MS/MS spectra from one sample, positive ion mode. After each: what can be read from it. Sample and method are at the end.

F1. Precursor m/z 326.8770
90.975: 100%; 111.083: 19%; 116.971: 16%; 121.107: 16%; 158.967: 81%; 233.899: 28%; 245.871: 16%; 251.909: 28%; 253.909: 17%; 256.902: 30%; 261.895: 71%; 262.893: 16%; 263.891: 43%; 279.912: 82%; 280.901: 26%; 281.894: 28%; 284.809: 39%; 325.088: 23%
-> Not annotated. RT 830 s.

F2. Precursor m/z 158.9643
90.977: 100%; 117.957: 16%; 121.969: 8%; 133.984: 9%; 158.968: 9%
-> Likely inorganic or metal-containing ion. Estimated probability 0.80. RT 837 s.

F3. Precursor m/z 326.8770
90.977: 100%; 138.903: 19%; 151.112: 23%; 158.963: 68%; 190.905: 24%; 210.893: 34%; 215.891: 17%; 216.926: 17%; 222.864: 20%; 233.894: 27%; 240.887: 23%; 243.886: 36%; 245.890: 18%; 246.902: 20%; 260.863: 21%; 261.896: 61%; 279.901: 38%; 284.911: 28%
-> Likely inorganic or metal-containing ion. A better scan would help confirm this. Estimated probability 0.78. RT 840 s.

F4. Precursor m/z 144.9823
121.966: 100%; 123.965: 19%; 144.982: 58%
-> Likely inorganic or metal-containing ion. Estimated probability 0.80. RT 843 s.

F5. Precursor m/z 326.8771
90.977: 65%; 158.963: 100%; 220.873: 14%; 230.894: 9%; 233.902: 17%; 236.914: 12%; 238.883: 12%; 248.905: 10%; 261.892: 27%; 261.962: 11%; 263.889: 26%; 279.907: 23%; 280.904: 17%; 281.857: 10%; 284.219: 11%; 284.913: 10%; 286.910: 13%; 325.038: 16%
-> Likely inorganic or metal-containing ion. A better scan would help confirm this. Estimated probability 0.78. RT 843 s.

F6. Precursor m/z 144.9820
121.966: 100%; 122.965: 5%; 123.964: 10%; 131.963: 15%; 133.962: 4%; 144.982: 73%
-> Likely inorganic or metal-containing ion. Estimated probability 0.80. RT 844 s.

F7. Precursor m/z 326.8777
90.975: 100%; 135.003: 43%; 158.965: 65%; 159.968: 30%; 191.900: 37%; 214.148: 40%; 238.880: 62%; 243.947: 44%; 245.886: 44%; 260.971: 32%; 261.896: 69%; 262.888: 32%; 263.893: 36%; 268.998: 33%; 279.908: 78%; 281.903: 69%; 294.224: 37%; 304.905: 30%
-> Likely inorganic or metal-containing ion. A better scan would help confirm this. Estimated probability 0.61. RT 847 s.

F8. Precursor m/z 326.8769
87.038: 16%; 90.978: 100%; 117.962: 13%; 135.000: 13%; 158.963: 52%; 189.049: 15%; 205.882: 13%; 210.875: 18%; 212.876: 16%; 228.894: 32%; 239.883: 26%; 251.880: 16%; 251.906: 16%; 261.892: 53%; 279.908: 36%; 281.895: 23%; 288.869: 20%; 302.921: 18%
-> Likely inorganic or metal-containing ion. A better scan would help confirm this. Estimated probability 0.67. RT 849 s.

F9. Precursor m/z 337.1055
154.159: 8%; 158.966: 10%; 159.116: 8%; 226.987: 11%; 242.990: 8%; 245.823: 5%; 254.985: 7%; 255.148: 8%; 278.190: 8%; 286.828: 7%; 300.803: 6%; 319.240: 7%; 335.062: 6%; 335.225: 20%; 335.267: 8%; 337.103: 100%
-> Not annotated. RT 849 s.

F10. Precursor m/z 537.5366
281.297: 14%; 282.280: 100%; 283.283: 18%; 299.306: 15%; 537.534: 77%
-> Candidate ion formulas, none certain: C34H69N2O2+, score 0.19. RT 852 s.

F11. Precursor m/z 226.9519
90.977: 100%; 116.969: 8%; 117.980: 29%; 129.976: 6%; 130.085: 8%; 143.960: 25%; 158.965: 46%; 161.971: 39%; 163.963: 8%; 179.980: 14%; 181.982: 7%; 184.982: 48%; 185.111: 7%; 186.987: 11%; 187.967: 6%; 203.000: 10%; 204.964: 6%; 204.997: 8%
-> Likely inorganic or metal-containing ion. Estimated probability 0.80. RT 852 s.

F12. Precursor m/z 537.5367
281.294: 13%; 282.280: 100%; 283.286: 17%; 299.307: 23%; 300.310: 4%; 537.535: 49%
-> Fragments: 299.307 C18H39N2O+, 282.280 C18H36NO+, 281.294 C18H37N2+. [M+H]+ of C34H68N2O2; a weak lead is N-[2-(hexadecanoylamino)ethyl]hexadecanamide, CCCCCCCCCCCCCCCC(=O)NCCNC(=O)CCCCCCCCCCCCCCC or something close to it. Likely class: Fatty Acyls. Estimated probability 0.51. RT 853 s.
Ranked candidates for C34H68N2O2 [M+H]+: N-[2-(hexadecanoylamino)ethyl]hexadecanamide, CCCCCCCCCCCCCCCC(=O)NCCNC(=O)CCCCCCCCCCCCCCC, p=0.40 | other, p=0.60

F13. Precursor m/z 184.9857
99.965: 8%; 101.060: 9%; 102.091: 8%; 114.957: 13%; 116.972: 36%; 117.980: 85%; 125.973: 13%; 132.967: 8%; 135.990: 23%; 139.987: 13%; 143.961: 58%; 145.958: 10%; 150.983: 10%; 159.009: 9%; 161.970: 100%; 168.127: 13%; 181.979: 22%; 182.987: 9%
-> Likely inorganic or metal-containing ion. Estimated probability 0.80. RT 854 s.

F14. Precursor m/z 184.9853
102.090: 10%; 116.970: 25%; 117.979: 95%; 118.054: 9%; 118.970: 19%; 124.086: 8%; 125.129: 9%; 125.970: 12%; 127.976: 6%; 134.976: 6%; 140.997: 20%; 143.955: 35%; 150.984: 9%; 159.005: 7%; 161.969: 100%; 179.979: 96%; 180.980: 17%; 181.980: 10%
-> Likely inorganic or metal-containing ion. Estimated probability 0.80. RT 857 s.

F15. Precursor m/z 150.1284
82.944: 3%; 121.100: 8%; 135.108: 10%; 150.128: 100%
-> Tentative composition C10H16N+. RT 859 s.

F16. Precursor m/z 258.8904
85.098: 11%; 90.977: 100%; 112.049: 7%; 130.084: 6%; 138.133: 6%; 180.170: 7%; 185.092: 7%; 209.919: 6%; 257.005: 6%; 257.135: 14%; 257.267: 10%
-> Likely salt cluster ion: CH5O4Cl2Na3K+. A better scan would help confirm this. Estimated probability 0.94. RT 861 s.

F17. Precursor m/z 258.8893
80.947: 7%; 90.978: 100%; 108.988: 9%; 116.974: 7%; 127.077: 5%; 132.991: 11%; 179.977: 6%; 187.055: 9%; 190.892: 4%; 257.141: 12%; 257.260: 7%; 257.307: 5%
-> Likely salt cluster ion: CH5O4Cl2Na3K+. Estimated probability 0.96. RT 866 s.

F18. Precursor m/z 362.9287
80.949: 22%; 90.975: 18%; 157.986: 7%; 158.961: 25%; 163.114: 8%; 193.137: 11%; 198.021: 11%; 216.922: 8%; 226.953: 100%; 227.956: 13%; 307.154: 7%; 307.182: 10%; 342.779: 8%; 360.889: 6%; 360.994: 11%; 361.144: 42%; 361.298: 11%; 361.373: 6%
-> Likely inorganic or metal-containing ion. A better scan would help confirm this. Estimated probability 0.71. RT 871 s.

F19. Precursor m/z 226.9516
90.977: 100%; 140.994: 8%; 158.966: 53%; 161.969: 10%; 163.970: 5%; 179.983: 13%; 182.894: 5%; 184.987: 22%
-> Likely inorganic or metal-containing ion. Estimated probability 0.80. RT 872 s.

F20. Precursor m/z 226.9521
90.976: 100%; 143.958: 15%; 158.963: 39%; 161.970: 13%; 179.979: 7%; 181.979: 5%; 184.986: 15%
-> Likely inorganic or metal-containing ion. Estimated probability 0.80. RT 873 s.

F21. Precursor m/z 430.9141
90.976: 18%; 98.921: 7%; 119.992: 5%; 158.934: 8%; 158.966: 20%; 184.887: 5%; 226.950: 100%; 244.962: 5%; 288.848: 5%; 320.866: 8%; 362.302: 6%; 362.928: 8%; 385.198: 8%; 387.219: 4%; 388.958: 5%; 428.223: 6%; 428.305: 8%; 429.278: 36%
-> Likely inorganic or metal-containing ion. A better scan would help confirm this. Estimated probability 0.78. RT 874 s.

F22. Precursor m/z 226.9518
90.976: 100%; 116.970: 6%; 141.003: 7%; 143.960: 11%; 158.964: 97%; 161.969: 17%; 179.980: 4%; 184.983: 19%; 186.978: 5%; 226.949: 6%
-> Likely inorganic or metal-containing ion. Estimated probability 0.80. RT 874 s.

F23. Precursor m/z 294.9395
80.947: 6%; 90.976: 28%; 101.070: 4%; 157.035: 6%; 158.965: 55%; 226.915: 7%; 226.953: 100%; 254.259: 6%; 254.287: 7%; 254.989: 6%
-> Likely salt cluster ion: C4O4F6Na3+. Estimated probability 0.97. RT 874 s.

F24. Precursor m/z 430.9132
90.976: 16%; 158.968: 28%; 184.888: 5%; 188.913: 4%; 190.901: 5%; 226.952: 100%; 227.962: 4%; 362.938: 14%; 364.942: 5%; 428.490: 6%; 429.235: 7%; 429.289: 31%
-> Likely inorganic or metal-containing ion. Estimated probability 0.80. RT 874 s.

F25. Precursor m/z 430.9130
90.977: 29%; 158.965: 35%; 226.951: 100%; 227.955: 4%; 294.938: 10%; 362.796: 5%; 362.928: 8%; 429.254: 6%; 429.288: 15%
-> Likely inorganic or metal-containing ion. Estimated probability 0.80. RT 876 s.

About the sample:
Organism: Mus musculus
Mass spectrometer: maXis
Preparation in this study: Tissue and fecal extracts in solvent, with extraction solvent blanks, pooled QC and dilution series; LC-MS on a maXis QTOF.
Sample: material: fetal intestine
Study: CalTech murine model autism study
MassIVE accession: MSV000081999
